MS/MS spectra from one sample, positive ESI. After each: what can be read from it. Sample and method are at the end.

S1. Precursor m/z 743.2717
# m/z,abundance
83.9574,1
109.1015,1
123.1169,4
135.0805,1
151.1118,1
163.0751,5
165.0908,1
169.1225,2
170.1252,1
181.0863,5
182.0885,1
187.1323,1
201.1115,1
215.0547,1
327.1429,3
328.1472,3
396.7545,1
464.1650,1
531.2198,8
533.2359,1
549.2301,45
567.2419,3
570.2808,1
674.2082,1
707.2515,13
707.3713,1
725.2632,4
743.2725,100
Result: Ion formula C32H48NaO18+; adduct and structure open. This ion alone may not settle the call. Eluted at 4.9 min.

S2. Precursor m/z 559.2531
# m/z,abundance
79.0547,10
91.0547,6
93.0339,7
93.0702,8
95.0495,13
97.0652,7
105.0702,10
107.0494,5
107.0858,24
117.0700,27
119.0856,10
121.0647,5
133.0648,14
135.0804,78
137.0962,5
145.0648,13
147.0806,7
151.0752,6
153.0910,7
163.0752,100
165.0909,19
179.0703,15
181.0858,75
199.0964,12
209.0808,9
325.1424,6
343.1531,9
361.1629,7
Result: Ion formula probably C30H39O10+. Eluted at 4.8 min.
Peaks: 79.0547 = C6H7+ | 91.0547 = C7H7+ | 93.0339 = C6H5O+ | 93.0702 = C7H9+ | 95.0495 = C6H7O+ | 97.0652 = C6H9O+ | 105.0702 = C8H9+ | 107.0494 = C7H7O+ | 107.0858 = C8H11+ | 117.0700 = C9H9+ | 119.0856 = C9H11+ | 121.0647 = C8H9O+ | 133.0648 = C9H9O+ | 135.0804 = C9H11O+ | 137.0962 = C9H13O+ | 145.0648 = C10H9O+ | 147.0806 = C10H11O+ | 151.0752 = C9H11O2+ | 153.0910 = C9H13O2+ | 163.0752 = C10H11O2+ | 165.0909 = C10H13O2+ | 179.0703 = C10H11O3+ | 181.0858 = C10H13O3+ | 199.0964 = C10H15O4+ | 209.0808 = C11H13O4+

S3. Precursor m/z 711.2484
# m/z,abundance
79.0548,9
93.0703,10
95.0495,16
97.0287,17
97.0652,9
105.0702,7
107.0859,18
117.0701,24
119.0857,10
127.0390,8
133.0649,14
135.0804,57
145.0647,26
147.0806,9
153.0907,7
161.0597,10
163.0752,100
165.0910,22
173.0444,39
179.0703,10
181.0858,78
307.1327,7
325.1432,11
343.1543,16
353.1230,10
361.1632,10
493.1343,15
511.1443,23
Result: Ion formula probably C33H43O17+. Eluted at 4.9 min.
Peaks: 79.0548 = C6H7+ | 93.0703 = C7H9+ | 95.0495 = C6H7O+ | 97.0287 = C5H5O2+ | 97.0652 = C6H9O+ | 105.0702 = C8H9+ | 107.0859 = C8H11+ | 117.0701 = C9H9+ | 119.0857 = C9H11+ | 127.0390 = C6H7O3+ | 133.0649 = C9H9O+ | 135.0804 = C9H11O+ | 145.0647 = C10H9O+ | 147.0806 = C10H11O+ | 153.0907 = C9H13O2+ | 161.0597 = C10H9O2+ | 163.0752 = C10H11O2+ | 165.0910 = C10H13O2+ | 173.0444 = C7H9O5+ | 179.0703 = C10H11O3+ | 181.0858 = C10H13O3+ | 343.1543 = C20H23O5+ | 353.1230 = C17H21O8+ | 493.1343 = C23H25O12+

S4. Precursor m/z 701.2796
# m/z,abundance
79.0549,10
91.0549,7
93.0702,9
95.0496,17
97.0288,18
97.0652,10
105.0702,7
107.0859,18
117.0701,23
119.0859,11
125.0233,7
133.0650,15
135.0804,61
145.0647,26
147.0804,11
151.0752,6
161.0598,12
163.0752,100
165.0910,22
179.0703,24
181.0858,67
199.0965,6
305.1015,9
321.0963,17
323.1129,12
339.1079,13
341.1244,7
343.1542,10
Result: Ion formula probably C36H45O14+. Eluted at 4.8 min.
Peaks: 79.0549 = C6H7+ | 91.0549 = C7H7+ | 93.0702 = C7H9+ | 95.0496 = C6H7O+ | 97.0288 = C5H5O2+ | 97.0652 = C6H9O+ | 105.0702 = C8H9+ | 107.0859 = C8H11+ | 117.0701 = C9H9+ | 119.0859 = C9H11+ | 125.0233 = C6H5O3+ | 133.0650 = C9H9O+ | 135.0804 = C9H11O+ | 145.0647 = C10H9O+ | 147.0804 = C10H11O+ | 151.0752 = C9H11O2+ | 161.0598 = C10H9O2+ | 163.0752 = C10H11O2+ | 165.0910 = C10H13O2+ | 179.0703 = C10H11O3+ | 181.0858 = C10H13O3+ | 199.0965 = C10H15O4+ | 323.1129 = C16H19O7+ | 339.1079 = C16H19O8+ | 341.1244 = C16H21O8+ | 343.1542 = C20H23O5+

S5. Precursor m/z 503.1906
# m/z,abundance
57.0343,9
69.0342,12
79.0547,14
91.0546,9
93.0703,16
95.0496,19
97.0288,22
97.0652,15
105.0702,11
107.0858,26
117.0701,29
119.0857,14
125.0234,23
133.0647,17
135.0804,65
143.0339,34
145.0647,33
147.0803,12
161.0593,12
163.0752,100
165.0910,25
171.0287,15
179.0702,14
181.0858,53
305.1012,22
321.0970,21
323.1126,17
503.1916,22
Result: Ion formula probably C26H31O10+. Eluted at 4.8 min.
Peaks: 57.0343 = C3H5O+ | 69.0342 = C4H5O+ | 79.0547 = C6H7+ | 91.0546 = C7H7+ | 93.0703 = C7H9+ | 95.0496 = C6H7O+ | 97.0288 = C5H5O2+ | 97.0652 = C6H9O+ | 105.0702 = C8H9+ | 107.0858 = C8H11+ | 117.0701 = C9H9+ | 119.0857 = C9H11+ | 125.0234 = C6H5O3+ | 133.0647 = C9H9O+ | 135.0804 = C9H11O+ | 143.0339 = C6H7O4+ | 145.0647 = C10H9O+ | 147.0803 = C10H11O+ | 163.0752 = C10H11O2+ | 165.0910 = C10H13O2+ | 171.0287 = C7H7O5+ | 179.0702 = C10H11O3+ | 181.0858 = C10H13O3+ | 321.0970 = C16H17O7+ loss of C10H14O3 | 323.1126 = C16H19O7+ loss of C10H12O3 | 503.1916 = C26H31O10+ (precursor)

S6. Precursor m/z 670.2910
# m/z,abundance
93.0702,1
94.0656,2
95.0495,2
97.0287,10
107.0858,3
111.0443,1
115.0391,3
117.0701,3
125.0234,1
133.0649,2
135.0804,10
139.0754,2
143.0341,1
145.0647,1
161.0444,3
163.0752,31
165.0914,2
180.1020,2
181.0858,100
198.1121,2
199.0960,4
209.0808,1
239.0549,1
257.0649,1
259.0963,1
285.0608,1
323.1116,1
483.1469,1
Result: Ion formula probably C28H48NO17+. Eluted at 5.0 min.
Peaks: 97.0287 = C5H5O2+ | 135.0804 = C9H11O+ | 163.0752 = C10H11O2+ | 181.0858 = C10H13O3+

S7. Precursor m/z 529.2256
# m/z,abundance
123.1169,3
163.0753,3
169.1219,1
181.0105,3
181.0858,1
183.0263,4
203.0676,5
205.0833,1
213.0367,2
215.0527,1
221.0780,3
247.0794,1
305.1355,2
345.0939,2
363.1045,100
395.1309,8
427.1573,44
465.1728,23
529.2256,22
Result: Ion formula probably C23H38NaO12+. This ion alone may not settle the call. Some main peaks are unassigned, so the spectrum may be mixed. Eluted at 4.9 min.

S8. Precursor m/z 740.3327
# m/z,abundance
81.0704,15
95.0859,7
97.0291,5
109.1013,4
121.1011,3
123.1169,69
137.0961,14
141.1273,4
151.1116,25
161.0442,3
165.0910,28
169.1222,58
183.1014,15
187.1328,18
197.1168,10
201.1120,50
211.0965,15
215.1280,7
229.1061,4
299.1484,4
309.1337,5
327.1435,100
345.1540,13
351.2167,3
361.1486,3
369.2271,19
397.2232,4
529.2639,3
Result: C32H54NO18+; most likely C32H50O18 as [M+NH4]+. No structure assigned. Eluted at 5.0 min.
Peaks: 81.0704 = C6H9+ | 95.0859 = C7H11+ | 97.0291 = C5H5O2+ | 123.1169 = C9H15+ | 137.0961 = C9H13O+ | 141.1273 = C9H17O+ | 151.1116 = C10H15O+ | 165.0910 = C10H13O2+ | 169.1222 = C10H17O2+ | 183.1014 = C10H15O3+ | 187.1328 = C10H19O3+ | 201.1120 = C10H17O4+ | 211.0965 = C11H15O4+ | 215.1280 = C11H19O4+ | 309.1337 = C16H21O6+ | 345.1540 = C26H19N+• | 369.2271 = C20H33O6+ | 397.2232 = C21H33O7+

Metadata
Source: Valeriana officinalis
Mass spectrometer: Orbitrap Fusion
Setting: botanical garden, adult live plants
Material: leaf
Study: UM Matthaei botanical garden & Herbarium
Keywords: Plant peptides
